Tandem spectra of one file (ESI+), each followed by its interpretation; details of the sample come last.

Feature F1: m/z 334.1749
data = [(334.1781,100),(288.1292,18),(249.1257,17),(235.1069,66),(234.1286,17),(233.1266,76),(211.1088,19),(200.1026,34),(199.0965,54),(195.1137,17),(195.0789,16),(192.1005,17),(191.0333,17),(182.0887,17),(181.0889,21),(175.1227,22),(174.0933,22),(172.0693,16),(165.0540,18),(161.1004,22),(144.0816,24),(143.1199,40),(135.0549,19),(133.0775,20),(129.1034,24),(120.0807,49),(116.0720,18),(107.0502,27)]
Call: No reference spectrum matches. No formula scored well. Small ions: 120.0807 C8H10N+. Often a marker: 120.0807 (phenylalanine immonium); isomers are possible. tR 185 s.

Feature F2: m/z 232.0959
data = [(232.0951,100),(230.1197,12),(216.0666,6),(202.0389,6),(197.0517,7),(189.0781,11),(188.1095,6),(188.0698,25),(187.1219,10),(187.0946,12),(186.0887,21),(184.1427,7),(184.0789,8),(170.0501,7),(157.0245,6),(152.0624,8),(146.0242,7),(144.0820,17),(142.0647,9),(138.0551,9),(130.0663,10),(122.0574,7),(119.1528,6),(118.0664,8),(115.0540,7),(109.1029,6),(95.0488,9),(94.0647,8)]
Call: Tentative composition C13H14NO3+. tR 92 s.

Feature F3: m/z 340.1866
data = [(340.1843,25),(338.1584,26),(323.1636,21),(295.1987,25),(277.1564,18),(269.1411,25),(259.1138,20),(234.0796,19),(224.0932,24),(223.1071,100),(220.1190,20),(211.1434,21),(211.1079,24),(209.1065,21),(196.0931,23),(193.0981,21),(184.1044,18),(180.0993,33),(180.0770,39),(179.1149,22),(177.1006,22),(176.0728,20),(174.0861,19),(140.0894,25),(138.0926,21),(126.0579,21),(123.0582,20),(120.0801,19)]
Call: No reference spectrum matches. Tentative formulas, best first: C16H26N3O5+ 0.24. Small ions: 120.0801 C8H10N+. Often a marker: 120.0801 (phenylalanine immonium); isomers are possible. tR 135 s.

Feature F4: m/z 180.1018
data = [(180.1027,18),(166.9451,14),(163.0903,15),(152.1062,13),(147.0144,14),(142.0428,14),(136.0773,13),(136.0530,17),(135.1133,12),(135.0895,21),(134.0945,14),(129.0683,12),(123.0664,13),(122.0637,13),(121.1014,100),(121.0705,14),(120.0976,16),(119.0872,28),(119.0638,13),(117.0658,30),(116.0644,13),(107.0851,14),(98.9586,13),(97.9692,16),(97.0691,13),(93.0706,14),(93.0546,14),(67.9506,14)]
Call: Main product ions: 152.1062 C9H14NO+, 121.1014 C9H13+, 107.0851 C8H11+, 93.0706 C7H9+. Ion C10H14NO2+, likely [M+H]+ of C10H13NO2; structure open. Much of the strong signal is not assigned to this ion. tR 202 s.

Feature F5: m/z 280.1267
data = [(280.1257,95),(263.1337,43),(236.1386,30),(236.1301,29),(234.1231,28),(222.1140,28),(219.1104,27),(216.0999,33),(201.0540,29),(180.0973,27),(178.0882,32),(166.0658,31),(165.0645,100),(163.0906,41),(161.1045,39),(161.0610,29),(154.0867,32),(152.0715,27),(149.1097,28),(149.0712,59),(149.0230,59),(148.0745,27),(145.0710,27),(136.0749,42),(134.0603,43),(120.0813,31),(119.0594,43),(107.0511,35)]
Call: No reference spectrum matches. No formula scored well. Losses from the precursor: CO2 to 236.1386. Small ions: 154.0867 C8H12NO2+, 120.0813 C8H10N+. Often a marker: 120.0813 (phenylalanine immonium); isomers are possible. tR 136 s.

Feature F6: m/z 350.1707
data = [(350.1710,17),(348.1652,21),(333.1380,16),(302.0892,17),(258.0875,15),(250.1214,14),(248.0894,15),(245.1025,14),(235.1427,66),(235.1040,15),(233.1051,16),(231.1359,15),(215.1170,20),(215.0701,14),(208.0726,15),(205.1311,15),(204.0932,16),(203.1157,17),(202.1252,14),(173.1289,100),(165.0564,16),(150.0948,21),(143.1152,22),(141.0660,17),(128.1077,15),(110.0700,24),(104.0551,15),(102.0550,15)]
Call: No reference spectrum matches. No formula scored well. Small ions: 141.0660 C6H9N2O2+, 102.0550 C4H8NO2+. tR 134 s.

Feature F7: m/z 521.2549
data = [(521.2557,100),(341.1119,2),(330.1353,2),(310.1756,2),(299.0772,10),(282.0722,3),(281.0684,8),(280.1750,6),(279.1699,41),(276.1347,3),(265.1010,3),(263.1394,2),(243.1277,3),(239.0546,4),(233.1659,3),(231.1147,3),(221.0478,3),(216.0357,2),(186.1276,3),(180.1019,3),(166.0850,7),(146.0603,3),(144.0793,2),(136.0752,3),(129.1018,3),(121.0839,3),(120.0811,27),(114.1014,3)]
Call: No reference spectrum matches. No formula scored well. Small ions: 129.1018 C6H13N2O+, 120.0811 C8H10N+. Often a marker: 120.0811 (phenylalanine immonium); isomers are possible. tR 206 s.

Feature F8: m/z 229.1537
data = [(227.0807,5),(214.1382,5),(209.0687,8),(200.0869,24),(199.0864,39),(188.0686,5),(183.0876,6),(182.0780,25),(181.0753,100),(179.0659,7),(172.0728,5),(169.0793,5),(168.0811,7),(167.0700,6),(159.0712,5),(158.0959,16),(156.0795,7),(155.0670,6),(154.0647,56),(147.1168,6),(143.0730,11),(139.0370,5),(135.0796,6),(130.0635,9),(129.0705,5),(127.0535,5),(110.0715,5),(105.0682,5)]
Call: Tentative composition C11H21N2O3+. This ion alone may not settle the call. Much of the strong signal is not assigned to this ion. tR 197 s.

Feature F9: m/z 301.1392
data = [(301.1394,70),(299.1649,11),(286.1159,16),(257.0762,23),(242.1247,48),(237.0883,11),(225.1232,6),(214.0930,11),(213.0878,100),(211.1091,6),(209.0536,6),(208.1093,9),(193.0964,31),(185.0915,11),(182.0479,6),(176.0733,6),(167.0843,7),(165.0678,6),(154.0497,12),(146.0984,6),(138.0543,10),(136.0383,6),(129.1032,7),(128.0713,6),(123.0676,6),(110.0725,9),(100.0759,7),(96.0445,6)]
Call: Fragment formulas: 257.0762 C10H13N2O6+, 193.0964 C10H13N2O2+, 185.0915 C8H13N2O3+, 154.0497 C7H8NO3+. Ion C13H21N2O6+, likely [M+H]+ of C13H20N2O6; structure open. tR 26 s.

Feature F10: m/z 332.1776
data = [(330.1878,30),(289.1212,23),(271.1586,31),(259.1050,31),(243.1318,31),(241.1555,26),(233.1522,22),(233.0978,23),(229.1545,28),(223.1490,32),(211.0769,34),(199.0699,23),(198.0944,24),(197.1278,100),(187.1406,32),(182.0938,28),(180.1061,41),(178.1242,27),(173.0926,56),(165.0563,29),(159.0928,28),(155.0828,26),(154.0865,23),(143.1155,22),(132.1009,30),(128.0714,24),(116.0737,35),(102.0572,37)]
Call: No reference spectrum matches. No formula scored well. tR 74 s.

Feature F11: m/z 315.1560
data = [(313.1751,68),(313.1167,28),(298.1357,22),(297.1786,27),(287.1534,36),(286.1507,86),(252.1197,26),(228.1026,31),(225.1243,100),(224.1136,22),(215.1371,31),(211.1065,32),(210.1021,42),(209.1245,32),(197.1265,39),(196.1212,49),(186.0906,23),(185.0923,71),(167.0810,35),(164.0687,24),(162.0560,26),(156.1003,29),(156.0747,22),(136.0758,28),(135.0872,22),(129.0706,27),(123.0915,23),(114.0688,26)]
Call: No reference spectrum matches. No formula scored well. Small ions: 136.0758 C8H10NO+, 123.0915 C7H11N2+. Often a marker: 136.0758 (tyrosine immonium); isomers are possible. tR 46 s.

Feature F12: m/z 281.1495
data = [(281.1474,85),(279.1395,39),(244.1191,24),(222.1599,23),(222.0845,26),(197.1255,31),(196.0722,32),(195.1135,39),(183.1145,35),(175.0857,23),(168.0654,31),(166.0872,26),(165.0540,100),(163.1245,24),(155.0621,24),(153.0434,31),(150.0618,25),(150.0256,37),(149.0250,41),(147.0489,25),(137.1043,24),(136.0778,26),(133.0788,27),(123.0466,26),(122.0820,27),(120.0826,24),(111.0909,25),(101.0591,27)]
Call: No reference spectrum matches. No formula scored well. Small ions: 168.0654 C8H10NO3+, 111.0909 C6H11N2+. tR 75 s.

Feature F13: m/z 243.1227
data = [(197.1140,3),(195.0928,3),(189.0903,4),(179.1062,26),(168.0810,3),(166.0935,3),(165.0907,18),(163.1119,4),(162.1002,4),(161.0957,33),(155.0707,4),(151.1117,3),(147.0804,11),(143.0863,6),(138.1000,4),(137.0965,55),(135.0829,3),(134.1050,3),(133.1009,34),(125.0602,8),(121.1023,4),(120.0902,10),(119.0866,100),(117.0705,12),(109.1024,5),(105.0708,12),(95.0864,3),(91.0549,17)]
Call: Ion C12H19O5+, likely [M+H]+ of C12H18O5; structure open. (p = 0.97). tR 208 s.

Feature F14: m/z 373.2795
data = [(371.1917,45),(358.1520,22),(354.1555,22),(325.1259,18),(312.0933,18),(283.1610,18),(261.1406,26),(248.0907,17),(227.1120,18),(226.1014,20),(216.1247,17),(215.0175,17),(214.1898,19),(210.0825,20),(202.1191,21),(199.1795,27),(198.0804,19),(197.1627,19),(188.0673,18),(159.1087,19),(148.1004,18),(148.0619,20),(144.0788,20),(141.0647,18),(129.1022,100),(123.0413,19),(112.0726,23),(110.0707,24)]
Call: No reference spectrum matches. No formula scored well. Small ions: 148.0619 C6H6N5+, 129.1022 C6H13N2O+, 110.0707 C5H8N3+. Often a marker: 110.0707 (histidine immonium); isomers are possible. tR 132 s.

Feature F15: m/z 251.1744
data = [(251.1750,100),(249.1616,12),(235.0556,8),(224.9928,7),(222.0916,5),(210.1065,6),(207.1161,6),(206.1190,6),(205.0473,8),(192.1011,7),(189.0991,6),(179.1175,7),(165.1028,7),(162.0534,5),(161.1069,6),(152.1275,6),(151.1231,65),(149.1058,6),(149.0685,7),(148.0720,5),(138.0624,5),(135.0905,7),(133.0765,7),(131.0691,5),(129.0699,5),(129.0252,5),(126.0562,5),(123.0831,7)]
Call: Tentative composition C14H23N2O2+. (p = 0.78). tR 124 s.

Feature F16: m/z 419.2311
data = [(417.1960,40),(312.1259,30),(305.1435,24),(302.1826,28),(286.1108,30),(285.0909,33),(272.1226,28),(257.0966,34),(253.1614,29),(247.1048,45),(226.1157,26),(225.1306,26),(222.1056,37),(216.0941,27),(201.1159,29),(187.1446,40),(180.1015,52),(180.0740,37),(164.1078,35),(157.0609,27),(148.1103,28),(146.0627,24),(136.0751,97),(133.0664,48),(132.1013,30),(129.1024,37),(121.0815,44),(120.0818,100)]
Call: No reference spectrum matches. No formula scored well. Small ions: 157.0609 C6H9N2O3+, 129.1024 C6H13N2O+. tR 230 s.

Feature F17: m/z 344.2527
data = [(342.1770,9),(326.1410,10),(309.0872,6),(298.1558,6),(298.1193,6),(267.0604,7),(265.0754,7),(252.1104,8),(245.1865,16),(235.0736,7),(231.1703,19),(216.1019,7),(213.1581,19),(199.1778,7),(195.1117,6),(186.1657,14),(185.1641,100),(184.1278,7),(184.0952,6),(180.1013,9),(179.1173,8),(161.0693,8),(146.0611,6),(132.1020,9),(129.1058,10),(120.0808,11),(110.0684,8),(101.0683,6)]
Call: Fragment formulas: 245.1865 C12H25N2O3+, 231.1703 C11H23N2O3+, 185.1641 C10H21N2O+. Ion C17H34N3O4+, likely [M+H]+ of C17H33N3O4; structure open. (p = 0.75). tR 225 s.
Possible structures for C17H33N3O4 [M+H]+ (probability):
- Val-Ile-Ile, CCC(C)C(NC(=O)C(NC(=O)C(N)C(C)C)C(C)CC)C(=O)O 0.13
- Val-Ile-Leu, CCC(C)C(NC(=O)C(N)C(C)C)C(=O)NC(CC(C)C)C(=O)O 0.09
- Ile-Val-Leu, CCC(C)C(N)C(=O)NC(C(=O)NC(CC(C)C)C(=O)O)C(C)C 0.09
- Leu-Val-Ile, CCC(C)C(NC(=O)C(NC(=O)C(N)CC(C)C)C(C)C)C(=O)O 0.07
- Val-Leu-Ile, CCC(C)C(NC(=O)C(CC(C)C)NC(=O)C(N)C(C)C)C(=O)O 0.06
- none of these 0.56

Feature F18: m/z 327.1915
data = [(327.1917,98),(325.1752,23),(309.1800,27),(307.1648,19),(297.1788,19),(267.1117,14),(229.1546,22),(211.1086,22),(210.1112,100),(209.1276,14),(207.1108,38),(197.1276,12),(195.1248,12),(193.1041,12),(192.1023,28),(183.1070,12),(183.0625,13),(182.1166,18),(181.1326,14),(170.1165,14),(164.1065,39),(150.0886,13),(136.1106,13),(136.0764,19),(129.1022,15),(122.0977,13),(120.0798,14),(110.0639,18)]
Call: Tentative composition C16H27N2O5+. A better scan would help confirm this. tR 166 s.

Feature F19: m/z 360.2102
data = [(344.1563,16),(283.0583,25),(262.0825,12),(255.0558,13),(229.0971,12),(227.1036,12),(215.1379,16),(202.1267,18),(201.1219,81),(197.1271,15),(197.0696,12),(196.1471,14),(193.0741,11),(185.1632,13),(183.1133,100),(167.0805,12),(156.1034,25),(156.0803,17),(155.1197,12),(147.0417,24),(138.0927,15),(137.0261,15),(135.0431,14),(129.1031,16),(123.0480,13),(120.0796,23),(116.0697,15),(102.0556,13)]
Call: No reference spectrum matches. No formula scored well. Small ions: 156.0803 C11H10N+. tR 148 s.

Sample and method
Source: Homo sapiens
Instrument: maXis
Preparation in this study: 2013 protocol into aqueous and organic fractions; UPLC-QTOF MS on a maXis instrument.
Method: aqueous extract, maXis
Material: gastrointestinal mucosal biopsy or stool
Project: Human dataset
MassIVE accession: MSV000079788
